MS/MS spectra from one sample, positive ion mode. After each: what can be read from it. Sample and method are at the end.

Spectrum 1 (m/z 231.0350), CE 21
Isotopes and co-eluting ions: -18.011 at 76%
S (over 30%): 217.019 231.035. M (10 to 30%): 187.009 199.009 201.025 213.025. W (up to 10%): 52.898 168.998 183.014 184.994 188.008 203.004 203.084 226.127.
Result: Likely metal adduct ion. Estimated probability 0.51. tR 115 s.

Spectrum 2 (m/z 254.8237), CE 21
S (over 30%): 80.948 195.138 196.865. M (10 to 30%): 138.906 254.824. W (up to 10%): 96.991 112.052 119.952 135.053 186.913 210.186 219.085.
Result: Reads as salt cluster ion (Cl4Na5+). Estimated probability 0.97. tR 114 s.

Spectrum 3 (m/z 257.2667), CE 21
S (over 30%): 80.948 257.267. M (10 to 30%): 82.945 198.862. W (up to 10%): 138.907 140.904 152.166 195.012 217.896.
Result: Likely inorganic or metal-containing ion. Estimated probability 0.80. The spectrum may be mixed. tR 116 s.

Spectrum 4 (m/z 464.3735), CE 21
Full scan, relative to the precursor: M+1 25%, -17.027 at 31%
S (over 30%): 74.097 [C4H12N+]. M (10 to 30%): 92.011 101.919 102.128 [C6H16N+] 202.089 313.954 319.985 382.799.
Result: Best ion formula, uncertain: C28H50NO4+. Estimated probability 0.51. tR 121 s.

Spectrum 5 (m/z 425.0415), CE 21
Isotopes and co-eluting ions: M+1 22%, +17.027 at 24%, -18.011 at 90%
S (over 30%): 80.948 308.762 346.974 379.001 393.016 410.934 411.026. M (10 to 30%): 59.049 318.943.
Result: Precursor loses CH4O to 393.016, C2H6O to 379.001. No confident formula. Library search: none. tR 116 s.

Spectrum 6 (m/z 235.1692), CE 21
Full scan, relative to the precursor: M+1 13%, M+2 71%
S (over 30%): 235.169 [C15H23O2+ (precursor)]. W (up to 10%): 57.046 57.070 [C4H9+ (C11H14O2 lost)] 69.927 109.065 [C7H9O+ (C8H14O lost)] 130.878 179.107 [C11H15O2+ (C4H8 lost)] 193.086.
Result: Ion C15H23O2+, likely [M+H]+ of C15H22O2; structure open. Estimated probability 0.74. tR 116 s.
Candidates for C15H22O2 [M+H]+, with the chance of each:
3,5-Ditert-butyl-4-hydroxybenzaldehyde, CC(C)(C)c1cc(C=O)cc(C(C)(C)C)c1O: 0.35
3,5-Di-tert-butylsalicylaldehyde, CC(C)(C)c1cc(C=O)c(O)c(C(C)(C)C)c1: 0.06
(2-methyl-5-propan-2-ylphenyl) 2-methylbutanoate, CCC(C)C(=O)Oc1cc(C(C)C)ccc1C: 0.03
something else: 0.56

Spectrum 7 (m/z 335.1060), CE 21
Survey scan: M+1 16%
S (over 30%): 335.106 [C16H19N2O4S+ (precursor)]. W (up to 10%): 96.105 99.044 [C5H7O2+] 113.060 [C6H9O2+] 195.102 [C11H15O3+ (C5H4N2OS lost)] 217.066 272.280 275.128 [C16H19O4+ (N2S lost)] 277.110 278.984 293.000.
Result: Tentatively Penicillin G, CC1(C)SC2C(NC(=O)Cc3ccccc3)C(=O)N2C1C(=O)O or a related isomer (C16H18N2O4S, [M+H]+). A better scan would help confirm this. Estimated probability 0.67. tR 113 s.
Candidates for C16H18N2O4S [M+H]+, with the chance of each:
Penicillin G, CC1(C)SC2C(NC(=O)Cc3ccccc3)C(=O)N2C1C(=O)O: 0.67
benzylpenillic acid, CC1(C)SC2C(C(=O)O)N=C(Cc3ccccc3)N2C1C(=O)O: 0.06
benzylpenicillenic acid, CC(C)(S)C(NC=C1N=C(Cc2ccccc2)OC1=O)C(=O)O: 0.05
CC1(C)SC(C2N=C(Cc3ccccc3)OC2=O)NC1C(=O)O: 0.03
something else: 0.19

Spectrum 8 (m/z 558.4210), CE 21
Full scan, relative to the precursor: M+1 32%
S (over 30%): 59.049 [C3H7O+] 117.091 [C6H13O2+] 558.421 [C27H60NO10+ (precursor)]. M (10 to 30%): 175.133 [C9H19O3+] 484.917 512.948 541.394 [C27H57O10+ (NH3 lost)]. W (up to 10%): 115.075 [C6H11O2+] 118.912 163.807 209.150 213.141 411.270 544.975.
Result: Likely PPG (9), CC(O)COC(C)COC(C)COC(C)COC(C)COC(C)COC(C)COC(C)COC(C)CO (C27H56O10, [M+NH4]+). Likely class: Organooxygen compounds. Estimated probability 0.80. tR 119 s.
Candidates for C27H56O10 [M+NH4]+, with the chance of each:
PPG (9), CC(O)COC(C)COC(C)COC(C)COC(C)COC(C)COC(C)COC(C)COC(C)CO: 0.80
something else: 0.20

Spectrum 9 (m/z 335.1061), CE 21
S (over 30%): 335.106 [C16H19N2O4S+ (precursor)]. M (10 to 30%): 99.044 [C5H7O2+]. W (up to 10%): 69.026 113.060 [C6H9O2+] 121.154 176.070 195.102 [C11H15O3+ (C5H4N2OS lost)] 217.064 [C8H13N2O3S+ (C8H6O lost)] 261.113 [C15H17O4+ (CH2N2S lost)] 275.127 [C16H19O4+ (N2S lost)] 277.004 278.984 292.999 307.015.
Result: Tentatively Penicillin G, CC1(C)SC2C(NC(=O)Cc3ccccc3)C(=O)N2C1C(=O)O or a related isomer (C16H18N2O4S, [M+H]+). A better scan would help confirm this. Estimated probability 0.67. The spectrum may be mixed. tR 122 s.
Candidates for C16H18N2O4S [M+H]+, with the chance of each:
Penicillin G, CC1(C)SC2C(NC(=O)Cc3ccccc3)C(=O)N2C1C(=O)O: 0.67
benzylpenillic acid, CC1(C)SC2C(C(=O)O)N=C(Cc3ccccc3)N2C1C(=O)O: 0.06
benzylpenicillenic acid, CC(C)(S)C(NC=C1N=C(Cc2ccccc2)OC1=O)C(=O)O: 0.05
CC1(C)SC(C2N=C(Cc3ccccc3)OC2=O)NC1C(=O)O: 0.03
something else: 0.19

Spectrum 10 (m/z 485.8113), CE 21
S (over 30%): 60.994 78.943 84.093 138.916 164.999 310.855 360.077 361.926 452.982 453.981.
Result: Likely inorganic or metal-containing ion. Estimated probability 0.65. tR 113 s.

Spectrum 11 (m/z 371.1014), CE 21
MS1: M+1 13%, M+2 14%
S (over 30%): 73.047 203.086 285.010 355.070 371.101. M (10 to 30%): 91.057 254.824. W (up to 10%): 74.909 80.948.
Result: Likely siloxane background ion. Estimated probability 0.95. tR 113 s.

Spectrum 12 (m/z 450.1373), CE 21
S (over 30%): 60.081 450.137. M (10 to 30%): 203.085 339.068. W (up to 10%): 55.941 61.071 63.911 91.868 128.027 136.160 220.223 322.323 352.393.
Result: Tentative formulas, best first: C25H24NO5S+, score 0.10. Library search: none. The spectrum may be mixed. tR 122 s.

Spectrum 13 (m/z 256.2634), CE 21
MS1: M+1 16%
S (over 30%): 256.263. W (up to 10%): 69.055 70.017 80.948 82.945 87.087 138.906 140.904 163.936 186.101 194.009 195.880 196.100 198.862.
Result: Best ion formula, uncertain: C16H34NO+. This ion alone may not settle the call. tR 116 s.

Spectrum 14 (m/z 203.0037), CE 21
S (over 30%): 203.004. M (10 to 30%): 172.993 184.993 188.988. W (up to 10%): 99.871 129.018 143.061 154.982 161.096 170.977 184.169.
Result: Precursor loses H2O to 184.993, CH2O to 172.993, CH4O to 170.977. Tentative formulas, best first: C7H8ClN2OS+, score 0.10. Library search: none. tR 115 s.

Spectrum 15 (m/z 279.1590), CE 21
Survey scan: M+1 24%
S (over 30%): 149.023 [C8H5O3+ (C8H18O lost)] 279.159 [C16H23O4+ (precursor)]. M (10 to 30%): 57.070 [C4H9+] 167.034 [C8H7O4+ (C8H16 lost)] 203.086. W (up to 10%): 53.957 223.076.
Result: [M+H]+ of C16H22O4; best candidate, uncertain: MEHP, CCCCC(CC)COC(=O)c1ccccc1C(=O)O. Likely class: Benzene and substituted derivatives. Estimated probability 0.65. tR 118 s.
Candidates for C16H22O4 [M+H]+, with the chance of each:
MEHP, CCCCC(CC)COC(=O)c1ccccc1C(=O)O: 0.65
Octyl hydrogen phthalate, CCCCCCCCOC(=O)c1ccccc1C(=O)O: 0.04
something else: 0.31

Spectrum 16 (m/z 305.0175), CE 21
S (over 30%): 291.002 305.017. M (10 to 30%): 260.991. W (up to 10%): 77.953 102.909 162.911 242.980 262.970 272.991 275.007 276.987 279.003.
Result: Likely metal adduct ion. Estimated probability 0.82. tR 116 s.

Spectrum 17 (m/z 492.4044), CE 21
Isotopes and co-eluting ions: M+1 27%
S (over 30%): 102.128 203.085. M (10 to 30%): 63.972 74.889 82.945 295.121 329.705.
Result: Best ion formula, uncertain: C30H54NO4+. A better scan would help confirm this. tR 116 s.

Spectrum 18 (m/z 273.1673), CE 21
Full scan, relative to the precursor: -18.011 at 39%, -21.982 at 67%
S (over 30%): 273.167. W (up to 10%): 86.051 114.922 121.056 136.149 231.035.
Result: Best ion formula, uncertain: C12H26NaO5+. This ion alone may not settle the call. tR 117 s.

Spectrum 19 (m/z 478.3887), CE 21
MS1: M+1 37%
S (over 30%): 88.112 [C5H14N+]. M (10 to 30%): 81.924 273.075 362.223 384.884 414.825.
Result: Best ion formula, uncertain: C29H52NO4+. Likely class: Steroids and steroid derivatives. Estimated probability 0.51. tR 116 s.

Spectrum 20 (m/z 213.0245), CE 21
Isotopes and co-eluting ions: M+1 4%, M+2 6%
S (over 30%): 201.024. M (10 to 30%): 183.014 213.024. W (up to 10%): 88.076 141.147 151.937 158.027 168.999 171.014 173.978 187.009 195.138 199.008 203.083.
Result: Precursor loses CH2O to 183.014. Tentative formulas, best first: C6H13O4S2+, score 0.51. Top candidate: [M+H]+ of C6H12O4S2. Under C6H13O4S2+: fragment formulas: 199.008 C5H11O4S2+, 183.014 C5H11O3S2+, 171.014 C4H11O3S2+. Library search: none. tR 115 s.

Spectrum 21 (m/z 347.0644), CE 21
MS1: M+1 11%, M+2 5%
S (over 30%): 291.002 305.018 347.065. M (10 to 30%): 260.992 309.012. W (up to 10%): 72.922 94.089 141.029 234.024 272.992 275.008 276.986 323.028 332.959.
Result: Precursor loses C3H6 to 305.018, C4H8 to 291.002. No confident formula. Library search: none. tR 115 s.

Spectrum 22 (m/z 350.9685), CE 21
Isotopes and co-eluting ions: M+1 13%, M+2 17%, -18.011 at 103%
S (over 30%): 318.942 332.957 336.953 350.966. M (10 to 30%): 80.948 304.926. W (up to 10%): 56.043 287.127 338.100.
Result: Likely inorganic or metal-containing ion. Estimated probability 0.80. tR 122 s.

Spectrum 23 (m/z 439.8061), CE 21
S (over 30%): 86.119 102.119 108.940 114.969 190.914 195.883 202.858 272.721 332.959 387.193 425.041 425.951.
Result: Likely inorganic or metal-containing ion. Estimated probability 0.65. tR 113 s.

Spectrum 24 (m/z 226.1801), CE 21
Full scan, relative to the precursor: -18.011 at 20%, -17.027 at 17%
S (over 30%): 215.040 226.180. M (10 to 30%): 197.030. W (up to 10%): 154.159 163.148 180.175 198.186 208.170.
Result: Best ion formula, uncertain: C13H24NO2+. The call may need more than this one scan. tR 114 s.

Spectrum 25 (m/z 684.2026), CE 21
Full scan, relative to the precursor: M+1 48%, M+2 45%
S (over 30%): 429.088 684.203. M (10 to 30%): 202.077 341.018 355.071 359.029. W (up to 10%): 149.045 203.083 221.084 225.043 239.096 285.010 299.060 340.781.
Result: Likely siloxane background ion. Estimated probability 0.95. tR 115 s.

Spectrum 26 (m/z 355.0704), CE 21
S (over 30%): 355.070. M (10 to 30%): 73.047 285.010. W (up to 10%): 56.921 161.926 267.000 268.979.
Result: Likely siloxane background ion. Estimated probability 0.95. tR 114 s.

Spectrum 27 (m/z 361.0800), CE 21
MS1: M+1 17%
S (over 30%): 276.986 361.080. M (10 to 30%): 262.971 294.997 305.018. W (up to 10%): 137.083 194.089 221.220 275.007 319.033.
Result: Likely metal adduct ion. Estimated probability 0.65. tR 121 s.

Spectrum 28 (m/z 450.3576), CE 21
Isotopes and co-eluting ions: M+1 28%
S (over 30%): 60.081 [C3H10N+]. M (10 to 30%): 245.027 339.068 450.358 [C27H48NO4+ (precursor)]. W (up to 10%): 51.081 291.936 341.263 415.491.
Result: Best ion formula, uncertain: C27H48NO4+. Estimated probability 0.52. tR 118 s.

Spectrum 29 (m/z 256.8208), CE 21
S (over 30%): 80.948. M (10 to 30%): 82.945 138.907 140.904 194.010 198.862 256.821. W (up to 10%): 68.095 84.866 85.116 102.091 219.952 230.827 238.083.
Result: Likely inorganic or metal-containing ion. Estimated probability 0.80. The spectrum may be mixed. tR 114 s.

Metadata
Sample origin: Homo sapiens; human cytomegalovirus
Instrument: Thermo Orbitrap Exploris 240
Material: cultured primary fibroblast cells
Method: positive mode, reversed phase C18
Strain: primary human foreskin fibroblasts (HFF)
Treatment: HCMV infection with vehicle (water)
Time: 72 hours post infection
This injection: dna synthesis inhibtor: H20 Time
Project: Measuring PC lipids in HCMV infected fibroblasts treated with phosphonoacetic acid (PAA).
